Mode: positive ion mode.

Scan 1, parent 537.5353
#1 282.282 (100) C18H36NO+
#2 537.536 (75) C34H69N2O2+ precursor
#3 299.309 (33) C18H39N2O+
#4 281.301 (28)
#5 283.285 (23)
#6 492.558 (13)
#7 284.278 (10)
#8 534.571 (10)
#9 522.523 (9)
#10 489.255 (7)
#11 242.284 (7) C16H36N+
#12 493.551 (7) C33H69N2+ (CO2 lost)
#13 256.266 (6) C16H34NO+
#14 226.262 (6)
#15 283.123 (6)
#16 283.325 (6)
#17 184.884 (6)
#18 281.253 (6)
Interpretation: Tentatively N-[2-(hexadecanoylamino)ethyl]hexadecanamide, CCCCCCCCCCCCCCCC(=O)NCCNC(=O)CCCCCCCCCCCCCCC or a related isomer (C34H68N2O2, [M+H]+). This scan alone may not settle the call. (p = 0.58). Retention 14.4 min.
Structure candidates for C34H68N2O2 [M+H]+, most likely first: N-[2-(hexadecanoylamino)ethyl]hexadecanamide, CCCCCCCCCCCCCCCC(=O)NCCNC(=O)CCCCCCCCCCCCCCC, p=0.58; none of these, p=0.42

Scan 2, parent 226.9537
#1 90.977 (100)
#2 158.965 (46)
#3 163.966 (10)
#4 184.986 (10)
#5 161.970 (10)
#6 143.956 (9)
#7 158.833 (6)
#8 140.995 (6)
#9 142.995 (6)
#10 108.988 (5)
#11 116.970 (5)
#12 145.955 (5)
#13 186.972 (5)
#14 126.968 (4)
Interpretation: Reads as inorganic or metal-containing ion. (p = 0.80). Retention 14.4 min.

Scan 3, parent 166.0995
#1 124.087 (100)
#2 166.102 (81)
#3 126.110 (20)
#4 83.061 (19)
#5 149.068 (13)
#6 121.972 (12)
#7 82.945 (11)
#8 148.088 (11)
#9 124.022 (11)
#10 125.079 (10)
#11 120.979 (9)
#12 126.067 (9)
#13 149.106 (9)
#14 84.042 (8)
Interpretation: Neutral losses: H2O to 148.088. Low-mass fragments fit 83.061 C4H7N2+. Formula candidates: C8H12N3O+, score 0.18. Retention 14.5 min.

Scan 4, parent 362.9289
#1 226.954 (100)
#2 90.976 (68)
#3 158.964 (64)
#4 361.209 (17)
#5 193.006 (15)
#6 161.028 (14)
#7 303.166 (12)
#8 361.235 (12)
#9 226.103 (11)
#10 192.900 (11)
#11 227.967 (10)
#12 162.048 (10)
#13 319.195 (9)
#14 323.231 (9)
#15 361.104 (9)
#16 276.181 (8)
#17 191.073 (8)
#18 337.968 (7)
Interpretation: Reads as inorganic or metal-containing ion. (p = 0.80). Retention 14.5 min.

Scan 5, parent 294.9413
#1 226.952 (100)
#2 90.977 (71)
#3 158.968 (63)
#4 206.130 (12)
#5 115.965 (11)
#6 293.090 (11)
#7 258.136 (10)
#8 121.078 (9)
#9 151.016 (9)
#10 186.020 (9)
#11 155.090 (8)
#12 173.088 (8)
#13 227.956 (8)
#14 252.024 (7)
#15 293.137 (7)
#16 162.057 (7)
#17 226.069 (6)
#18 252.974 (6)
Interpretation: Reads as inorganic or metal-containing ion. (p = 0.80). Retention 14.5 min.

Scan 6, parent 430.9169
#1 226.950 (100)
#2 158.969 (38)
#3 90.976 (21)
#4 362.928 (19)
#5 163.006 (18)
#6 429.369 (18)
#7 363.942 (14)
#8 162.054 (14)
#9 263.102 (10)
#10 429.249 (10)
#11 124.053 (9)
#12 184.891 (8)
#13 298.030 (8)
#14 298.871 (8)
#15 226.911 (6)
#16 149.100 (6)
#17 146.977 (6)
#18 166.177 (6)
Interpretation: Reads as inorganic or metal-containing ion. This scan alone may not settle the call. (p = 0.56). Retention 14.5 min.

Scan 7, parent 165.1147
#1 165.115 (100) C8H13N4+ precursor
#2 124.087 (56) C6H10N3+ (C2H3N lost)
#3 148.087 (30) C8H10N3+ (NH3 lost)
#4 120.080 (17)
#5 147.938 (11)
#6 95.061 (9) C5H7N2+ (C3H6N2 lost)
#7 125.081 (8)
#8 142.989 (8)
#9 84.082 (7) C5H10N+ (C3H3N3 lost)
#10 124.065 (7)
#11 146.956 (7)
#12 123.094 (6)
#13 132.975 (6)
Interpretation: Best ion formula, uncertain: C8H13N4+. (p = 0.70). Retention 14.6 min.

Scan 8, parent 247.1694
#1 124.088 (100) C6H10N3+ (C6H9N3 lost)
#2 247.168 (37) C12H19N6+ precursor
#3 148.088 (15) C8H10N3+ (C4H9N3 lost)
#4 125.093 (6)
#5 189.113 (4) C10H13N4+ (C2H6N2 lost)
Interpretation: Best ion formula, uncertain: C12H19N6+. This scan alone may not settle the call. (p = 0.58). Retention 14.6 min.

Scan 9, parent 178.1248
#1 178.125 (100) C11H16NO+ precursor
#2 119.051 (17) C8H7O+ (C3H9N lost)
#3 136.089 (7)
#4 138.063 (6)
#5 137.099 (6)
#6 95.063 (6)
#7 91.053 (5) C7H7+ (C4H9NO lost)
#8 147.095 (3)
#9 120.052 (3)
Interpretation: Best ion formula, uncertain: C11H16NO+. This scan alone may not settle the call. (p = 0.76). Retention 14.6 min.

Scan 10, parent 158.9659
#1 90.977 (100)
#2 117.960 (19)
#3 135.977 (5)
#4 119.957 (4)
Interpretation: Reads as inorganic or metal-containing ion. (p = 0.80). Retention 14.7 min.

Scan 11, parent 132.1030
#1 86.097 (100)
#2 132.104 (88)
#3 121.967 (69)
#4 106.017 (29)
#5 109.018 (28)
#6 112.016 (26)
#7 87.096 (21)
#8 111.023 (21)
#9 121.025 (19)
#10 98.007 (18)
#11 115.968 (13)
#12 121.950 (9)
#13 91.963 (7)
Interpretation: Neutral losses: CH2O2 to 86.097. Low-mass fragments fit 86.097 C5H12N+. Possible markers: 86.097 (leucine or isoleucine immonium). Retention 14.7 min.

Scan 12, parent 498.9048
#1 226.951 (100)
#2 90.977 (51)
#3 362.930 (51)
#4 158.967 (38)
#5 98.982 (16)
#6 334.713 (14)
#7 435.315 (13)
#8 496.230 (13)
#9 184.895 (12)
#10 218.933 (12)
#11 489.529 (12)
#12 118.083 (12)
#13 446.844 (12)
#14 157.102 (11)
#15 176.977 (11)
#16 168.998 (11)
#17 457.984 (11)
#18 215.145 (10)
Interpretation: Reads as inorganic or metal-containing ion. This scan alone may not settle the call. (p = 0.50). Retention 14.7 min.

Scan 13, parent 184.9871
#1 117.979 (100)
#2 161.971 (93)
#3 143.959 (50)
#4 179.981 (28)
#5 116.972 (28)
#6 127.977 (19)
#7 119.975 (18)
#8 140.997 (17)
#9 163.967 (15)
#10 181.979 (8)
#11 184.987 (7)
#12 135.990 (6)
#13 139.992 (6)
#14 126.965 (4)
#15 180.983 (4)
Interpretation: Reads as inorganic or metal-containing ion. (p = 0.80). Retention 14.7 min.

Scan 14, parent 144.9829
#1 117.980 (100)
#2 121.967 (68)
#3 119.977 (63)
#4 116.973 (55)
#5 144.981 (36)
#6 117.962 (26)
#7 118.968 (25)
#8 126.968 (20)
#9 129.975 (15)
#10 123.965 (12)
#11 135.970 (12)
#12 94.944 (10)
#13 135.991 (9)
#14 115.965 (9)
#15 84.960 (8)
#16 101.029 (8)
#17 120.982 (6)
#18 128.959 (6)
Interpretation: Reads as inorganic or metal-containing ion. (p = 0.80). Retention 14.7 min.

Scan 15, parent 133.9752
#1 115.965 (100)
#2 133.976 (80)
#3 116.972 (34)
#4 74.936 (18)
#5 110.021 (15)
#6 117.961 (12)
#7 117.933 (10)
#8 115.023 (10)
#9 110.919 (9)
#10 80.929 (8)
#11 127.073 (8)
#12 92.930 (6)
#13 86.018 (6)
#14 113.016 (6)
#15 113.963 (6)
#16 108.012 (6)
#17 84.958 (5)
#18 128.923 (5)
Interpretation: Reads as inorganic or metal-containing ion. (p = 0.80). Retention 14.7 min.

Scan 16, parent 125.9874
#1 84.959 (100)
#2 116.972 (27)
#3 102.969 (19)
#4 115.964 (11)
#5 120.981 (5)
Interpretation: Reads as inorganic or metal-containing ion. (p = 0.80). Retention 14.7 min.

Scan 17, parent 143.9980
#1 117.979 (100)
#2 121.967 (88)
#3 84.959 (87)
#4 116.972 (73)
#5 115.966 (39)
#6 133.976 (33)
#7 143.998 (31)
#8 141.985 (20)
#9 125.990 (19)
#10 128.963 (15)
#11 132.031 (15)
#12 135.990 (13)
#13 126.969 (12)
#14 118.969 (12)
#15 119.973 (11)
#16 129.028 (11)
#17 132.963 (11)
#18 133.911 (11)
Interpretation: Reads as inorganic or metal-containing ion. (p = 0.80). Retention 14.7 min.

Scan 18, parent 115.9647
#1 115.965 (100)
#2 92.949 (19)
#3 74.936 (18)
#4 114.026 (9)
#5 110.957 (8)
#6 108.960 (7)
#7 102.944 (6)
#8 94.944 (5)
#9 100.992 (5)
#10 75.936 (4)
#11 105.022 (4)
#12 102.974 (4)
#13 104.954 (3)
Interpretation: Reads as inorganic or metal-containing ion. This scan alone may not settle the call. (p = 0.77). Retention 14.8 min.

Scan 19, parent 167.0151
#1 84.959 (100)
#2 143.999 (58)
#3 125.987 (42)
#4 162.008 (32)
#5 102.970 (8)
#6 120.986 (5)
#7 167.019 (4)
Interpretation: Probably not a sample metabolite as such: manganese adduct ion, MnC6H10NO+. (p = 0.63). Retention 14.8 min.

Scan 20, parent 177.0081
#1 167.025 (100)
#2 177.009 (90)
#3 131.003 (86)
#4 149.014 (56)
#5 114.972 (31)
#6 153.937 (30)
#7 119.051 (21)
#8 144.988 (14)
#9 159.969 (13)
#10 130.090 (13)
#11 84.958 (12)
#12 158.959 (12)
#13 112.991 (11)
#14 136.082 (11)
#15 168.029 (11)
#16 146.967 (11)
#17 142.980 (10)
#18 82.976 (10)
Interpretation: Reads as metal adduct ion. This scan alone may not settle the call. (p = 0.95). Retention 14.8 min.

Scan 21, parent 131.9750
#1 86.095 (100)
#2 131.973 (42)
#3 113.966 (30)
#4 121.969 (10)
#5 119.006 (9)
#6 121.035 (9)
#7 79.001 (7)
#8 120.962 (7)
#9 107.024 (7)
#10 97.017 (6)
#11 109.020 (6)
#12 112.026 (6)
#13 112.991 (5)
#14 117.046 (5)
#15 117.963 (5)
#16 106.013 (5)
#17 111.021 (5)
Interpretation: Probably not a sample metabolite as such: iron adduct ion, FeC2H6NO2+. This scan alone may not settle the call. (p = 0.91). Retention 14.8 min.

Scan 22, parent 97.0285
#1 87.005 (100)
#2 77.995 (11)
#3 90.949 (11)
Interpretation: Best ion formula, uncertain: C5H5O2+. This scan alone may not settle the call. Much of the strong signal is not assigned to this ion. Retention 14.8 min.

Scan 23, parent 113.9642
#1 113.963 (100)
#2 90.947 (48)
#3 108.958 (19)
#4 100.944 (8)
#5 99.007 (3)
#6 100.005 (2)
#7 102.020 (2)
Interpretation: Reads as inorganic or metal-containing ion. (p = 0.80). Retention 14.8 min.

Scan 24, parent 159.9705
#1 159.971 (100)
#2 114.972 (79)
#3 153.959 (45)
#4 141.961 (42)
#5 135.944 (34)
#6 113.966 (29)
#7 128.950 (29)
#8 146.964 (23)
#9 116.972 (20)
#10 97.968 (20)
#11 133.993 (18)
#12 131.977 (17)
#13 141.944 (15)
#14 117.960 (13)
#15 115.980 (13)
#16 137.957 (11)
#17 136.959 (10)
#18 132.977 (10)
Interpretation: Reads as inorganic or metal-containing ion. (p = 0.80). Retention 14.9 min.

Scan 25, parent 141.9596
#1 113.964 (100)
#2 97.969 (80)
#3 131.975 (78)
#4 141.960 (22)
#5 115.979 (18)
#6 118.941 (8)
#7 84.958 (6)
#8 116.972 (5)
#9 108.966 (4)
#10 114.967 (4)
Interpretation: Reads as inorganic or metal-containing ion. (p = 0.80). Retention 14.9 min.

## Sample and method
Sample origin: Mus musculus
Mass spectrometer: maXis
Preparation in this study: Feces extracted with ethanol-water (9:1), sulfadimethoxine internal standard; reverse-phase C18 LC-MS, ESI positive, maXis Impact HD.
Sample metadata: material: feces; extract: ethanol-water (9:1); health: NASH, obese, no b or t cells; treatment: high-fat diet; method: reverse phase C18, ESI positive, maXis Impact HD; strain: C57Bl/6; time: 6 months; antibiotics: none
Project: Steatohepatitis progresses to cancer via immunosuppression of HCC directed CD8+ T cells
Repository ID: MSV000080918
